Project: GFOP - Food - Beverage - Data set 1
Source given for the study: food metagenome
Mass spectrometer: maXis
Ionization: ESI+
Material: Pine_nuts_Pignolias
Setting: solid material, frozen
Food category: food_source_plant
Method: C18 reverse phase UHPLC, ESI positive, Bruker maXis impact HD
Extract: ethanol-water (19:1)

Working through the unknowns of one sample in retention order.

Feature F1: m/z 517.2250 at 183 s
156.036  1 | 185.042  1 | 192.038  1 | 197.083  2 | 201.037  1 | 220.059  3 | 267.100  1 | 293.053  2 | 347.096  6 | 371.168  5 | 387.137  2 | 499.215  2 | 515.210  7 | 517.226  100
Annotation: Losses from the precursor: H2O to 499.215, C6H10O4 to 371.168.

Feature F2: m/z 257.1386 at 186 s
105.070  28 [C8H9+] | 109.064  5 [C7H9O+] | 122.039  9 | 127.045  5 | 133.066  22 [C9H9O+] | 135.044  6 [C8H7O2+] | 137.060  100 [C8H9O2+] | 138.062  9 | 165.092  18 [C10H13O2+ (C3H8O3 lost)]
Annotation: [M+H]+ of C13H20O5; best candidate, uncertain: 2-[4-(3-Hydroxypropyl)-2-methoxyphenoxy]-1,3-propanediol, COc1cc(CCCO)ccc1OC(CO)CO. (p = 0.62).
Ranked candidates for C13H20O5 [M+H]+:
  2-[4-(3-Hydroxypropyl)-2-methoxyphenoxy]-1,3-propanediol, COc1cc(CCCO)ccc1OC(CO)CO, p=0.62
  something else, p=0.38

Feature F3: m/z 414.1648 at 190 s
85.031  55 | 129.055  50 [C6H9O3+] | 130.063  13 [C7H9NNa+] | 145.052  15 [C9H7NO+•] | 147.064  19 | 158.995  17 | 177.007  29 | 203.057  12 [C12H8N2Na+] | 219.020  14 | 220.022  12 [C8H7NNaO5+] | 237.025  14 [C8H8NNaO6+•] | 237.151  23 [C14H21O3+] | 271.114  21 | 305.093  100
Annotation: Ion formula probably C19H25N3NaO6+. Another ion of the same compound would help confirm this. (p = 0.61)
